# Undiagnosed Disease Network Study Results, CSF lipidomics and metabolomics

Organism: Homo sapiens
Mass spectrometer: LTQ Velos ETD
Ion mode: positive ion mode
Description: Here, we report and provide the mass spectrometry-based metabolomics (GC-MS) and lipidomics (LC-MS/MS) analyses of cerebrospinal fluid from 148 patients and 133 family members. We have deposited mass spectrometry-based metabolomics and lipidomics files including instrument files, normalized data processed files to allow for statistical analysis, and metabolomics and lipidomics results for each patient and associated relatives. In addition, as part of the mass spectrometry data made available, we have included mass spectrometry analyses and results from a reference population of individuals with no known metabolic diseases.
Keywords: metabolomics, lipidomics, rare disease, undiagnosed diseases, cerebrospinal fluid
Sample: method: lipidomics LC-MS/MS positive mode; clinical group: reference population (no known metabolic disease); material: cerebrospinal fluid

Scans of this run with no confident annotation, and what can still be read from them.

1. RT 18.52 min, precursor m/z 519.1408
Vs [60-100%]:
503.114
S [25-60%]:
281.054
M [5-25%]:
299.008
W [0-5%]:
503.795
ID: Reads as siloxane background ion. A better scan would help confirm this.

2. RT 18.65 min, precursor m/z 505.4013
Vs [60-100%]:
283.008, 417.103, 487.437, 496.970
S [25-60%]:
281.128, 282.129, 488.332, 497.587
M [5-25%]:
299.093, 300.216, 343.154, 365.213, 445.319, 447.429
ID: Tentative composition C30H53N2O4+. A better scan would help confirm this.

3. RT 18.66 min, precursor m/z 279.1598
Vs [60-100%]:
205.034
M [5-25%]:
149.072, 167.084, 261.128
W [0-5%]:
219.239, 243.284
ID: Ion formula C16H23O4+; adduct and structure open. A better scan would help confirm this. Some main peaks are unassigned, so the spectrum may be mixed.

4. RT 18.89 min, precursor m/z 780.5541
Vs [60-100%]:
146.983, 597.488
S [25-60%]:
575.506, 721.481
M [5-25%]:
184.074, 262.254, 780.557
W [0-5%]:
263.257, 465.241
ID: Likely formula C42H80NO8P ([M+Na]+, ion C42H80NNaO8P+). Likely class: Glycerophospholipids.
Fragment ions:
- 146.983 C2H5NaO4P+
- 721.481 C39H71NaO8P+ loss of C3H9N
- 780.557 precursor

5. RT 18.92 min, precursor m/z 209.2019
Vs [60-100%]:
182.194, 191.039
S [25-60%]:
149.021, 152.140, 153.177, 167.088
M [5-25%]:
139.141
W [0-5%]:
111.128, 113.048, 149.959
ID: Ion formula C13H25N2+; adduct and structure open. A better scan would help confirm this.

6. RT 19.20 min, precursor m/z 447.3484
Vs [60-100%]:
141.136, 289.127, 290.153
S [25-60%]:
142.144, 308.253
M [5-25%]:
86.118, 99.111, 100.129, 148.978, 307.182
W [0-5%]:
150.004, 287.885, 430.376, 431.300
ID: Tentative composition C28H47O4+. Some main peaks are unassigned, so the spectrum may be mixed.

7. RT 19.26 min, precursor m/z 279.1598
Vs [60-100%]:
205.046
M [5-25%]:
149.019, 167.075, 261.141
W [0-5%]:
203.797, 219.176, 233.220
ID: Ion formula C16H23O4+; adduct and structure open. A better scan would help confirm this. Some main peaks are unassigned, so the spectrum may be mixed.

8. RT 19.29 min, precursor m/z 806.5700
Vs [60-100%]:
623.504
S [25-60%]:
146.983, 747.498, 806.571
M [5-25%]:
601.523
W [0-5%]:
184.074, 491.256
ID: Likely the lipid PC 36:3 (C44H82NO8P, [M+Na]+).
Fragment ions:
- 146.983 C2H5NaO4P+
- 806.571 precursor

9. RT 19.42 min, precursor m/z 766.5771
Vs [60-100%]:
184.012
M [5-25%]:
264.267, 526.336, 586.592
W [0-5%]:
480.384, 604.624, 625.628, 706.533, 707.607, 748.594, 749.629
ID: Tentative composition C44H81NO7P+.

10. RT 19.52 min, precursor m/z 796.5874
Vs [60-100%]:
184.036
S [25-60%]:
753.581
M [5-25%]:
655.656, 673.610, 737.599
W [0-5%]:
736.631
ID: Tentative composition C45H83NO8P+.
Fragment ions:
- 184.036 C4H11NO5P+
- 753.581 C44H82O7P+ loss of HNCO

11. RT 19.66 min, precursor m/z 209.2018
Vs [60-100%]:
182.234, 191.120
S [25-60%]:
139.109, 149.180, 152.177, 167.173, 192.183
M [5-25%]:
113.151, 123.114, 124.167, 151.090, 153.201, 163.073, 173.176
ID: Ion formula C13H25N2+; adduct and structure open. A better scan would help confirm this.

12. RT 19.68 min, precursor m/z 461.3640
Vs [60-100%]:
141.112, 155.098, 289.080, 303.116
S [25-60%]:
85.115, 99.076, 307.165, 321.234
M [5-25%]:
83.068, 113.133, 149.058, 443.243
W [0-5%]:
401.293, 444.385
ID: Ion formula C29H49O4+; adduct and structure open. A better scan would help confirm this. Some main peaks are unassigned, so the spectrum may be mixed.

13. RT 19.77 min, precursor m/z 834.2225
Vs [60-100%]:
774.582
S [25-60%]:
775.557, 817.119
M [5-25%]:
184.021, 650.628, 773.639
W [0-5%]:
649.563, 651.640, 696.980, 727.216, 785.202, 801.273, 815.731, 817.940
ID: Reads as siloxane background ion. A better scan would help confirm this.

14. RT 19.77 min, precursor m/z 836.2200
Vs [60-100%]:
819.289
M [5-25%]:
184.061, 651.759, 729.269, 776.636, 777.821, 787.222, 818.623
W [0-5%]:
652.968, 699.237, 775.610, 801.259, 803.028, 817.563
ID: Reads as siloxane background ion. A better scan would help confirm this.

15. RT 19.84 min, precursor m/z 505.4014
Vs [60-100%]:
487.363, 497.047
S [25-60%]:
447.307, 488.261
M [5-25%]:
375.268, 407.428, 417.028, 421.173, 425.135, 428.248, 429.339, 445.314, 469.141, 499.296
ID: Tentative composition C30H53N2O4+. A better scan would help confirm this.

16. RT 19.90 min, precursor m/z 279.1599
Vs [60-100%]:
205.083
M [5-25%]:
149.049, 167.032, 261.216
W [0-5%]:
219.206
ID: Tentative composition C16H23O4+. A better scan would help confirm this. Some main peaks are unassigned, so the spectrum may be mixed.

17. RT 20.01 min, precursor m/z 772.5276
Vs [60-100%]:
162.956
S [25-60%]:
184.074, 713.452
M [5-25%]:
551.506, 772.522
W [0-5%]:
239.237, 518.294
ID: Likely the lipid PE O-38:6 (C43H76NO7P, [M+Na]+). Another ion of the same compound would help confirm this.
Fragment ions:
- 551.506 C35H67O4+
- 713.452 C40H67NaO7P+ loss of C3H9N
- 772.522 precursor

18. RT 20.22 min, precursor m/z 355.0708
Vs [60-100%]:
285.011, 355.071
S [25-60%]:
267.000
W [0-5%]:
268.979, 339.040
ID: Reads as siloxane background ion.

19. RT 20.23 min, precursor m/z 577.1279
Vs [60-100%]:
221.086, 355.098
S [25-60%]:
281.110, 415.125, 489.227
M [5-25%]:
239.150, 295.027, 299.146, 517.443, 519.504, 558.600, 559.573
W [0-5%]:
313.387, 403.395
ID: Reads as siloxane background ion. A better scan would help confirm this.

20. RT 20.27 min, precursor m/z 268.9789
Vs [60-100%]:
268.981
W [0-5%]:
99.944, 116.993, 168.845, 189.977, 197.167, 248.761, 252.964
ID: Reads as inorganic or metal-containing ion.

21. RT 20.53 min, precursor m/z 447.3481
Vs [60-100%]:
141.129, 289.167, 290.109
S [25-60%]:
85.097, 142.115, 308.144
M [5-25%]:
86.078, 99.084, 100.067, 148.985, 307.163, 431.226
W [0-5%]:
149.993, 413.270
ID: Tentative composition C28H47O4+. Some main peaks are unassigned, so the spectrum may be mixed.

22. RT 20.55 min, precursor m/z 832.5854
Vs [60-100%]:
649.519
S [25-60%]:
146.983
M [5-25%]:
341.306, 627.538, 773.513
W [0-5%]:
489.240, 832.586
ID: Tentatively the lipid PC 38:4 (C46H84NO8P, [M+Na]+).
Fragment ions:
- 146.983 C2H5NaO4P+
- 341.306 C21H41O3+
- 773.513 C43H75NaO8P+ loss of C3H9N
- 832.586 precursor

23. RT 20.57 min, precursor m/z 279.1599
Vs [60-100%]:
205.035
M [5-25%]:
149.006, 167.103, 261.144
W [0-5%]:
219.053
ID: Ion formula C16H23O4+; adduct and structure open. A better scan would help confirm this. Some main peaks are unassigned, so the spectrum may be mixed.

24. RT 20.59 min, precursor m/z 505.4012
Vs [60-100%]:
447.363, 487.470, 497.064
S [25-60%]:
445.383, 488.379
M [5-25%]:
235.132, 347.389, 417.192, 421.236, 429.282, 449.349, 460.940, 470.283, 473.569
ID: Tentative composition C30H53N2O4+. A better scan would help confirm this.

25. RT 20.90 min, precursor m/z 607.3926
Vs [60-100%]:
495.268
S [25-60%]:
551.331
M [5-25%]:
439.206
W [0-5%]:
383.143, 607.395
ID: Likely formula C38H55O4P ([M+H]+, ion C38H56O4P+). Likely class: Organic phosphoric acids and derivatives.
Fragment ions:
- 439.206 C26H32O4P+ loss of C12H24
- 495.268 C30H40O4P+ loss of C8H16
- 551.331 C34H48O4P+ loss of C4H8
- 607.395 precursor
Candidates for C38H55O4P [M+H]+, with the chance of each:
- CC(C)(C)c1ccc(OP(=O)(Oc2ccc(C(C)(C)C)cc2C(C)(C)C)Oc2ccc(C(C)(C)C)cc2C(C)(C)C)cc1 (in silico) (0.16)
- (2-tert-butylphenyl) bis(2,4-ditert-butylphenyl) phosphate, CC(C)(C)c1ccc(OP(=O)(Oc2ccccc2C(C)(C)C)Oc2ccc(C(C)(C)C)cc2C(C)(C)C)c(C(C)(C)C)c1 (0.04)
- other (0.80)

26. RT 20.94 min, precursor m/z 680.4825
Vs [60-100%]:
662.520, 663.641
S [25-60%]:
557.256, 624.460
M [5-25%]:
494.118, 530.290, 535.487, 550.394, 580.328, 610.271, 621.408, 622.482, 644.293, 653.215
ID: Tentative composition C42H67NO4P+. Another ion of the same compound would help confirm this.

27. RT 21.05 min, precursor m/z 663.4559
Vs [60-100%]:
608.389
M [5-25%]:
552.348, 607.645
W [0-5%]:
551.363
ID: Tentative composition C42H64O4P+. A better scan would help confirm this. Some main peaks are unassigned, so the spectrum may be mixed.

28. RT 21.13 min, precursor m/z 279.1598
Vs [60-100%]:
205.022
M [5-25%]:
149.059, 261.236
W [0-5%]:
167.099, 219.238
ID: Ion formula C16H23O4+; adduct and structure open. A better scan would help confirm this. Some main peaks are unassigned, so the spectrum may be mixed.

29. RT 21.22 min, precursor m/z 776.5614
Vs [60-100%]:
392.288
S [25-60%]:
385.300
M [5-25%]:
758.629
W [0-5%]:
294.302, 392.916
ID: Tentative composition C45H79NO7P+. A better scan would help confirm this.
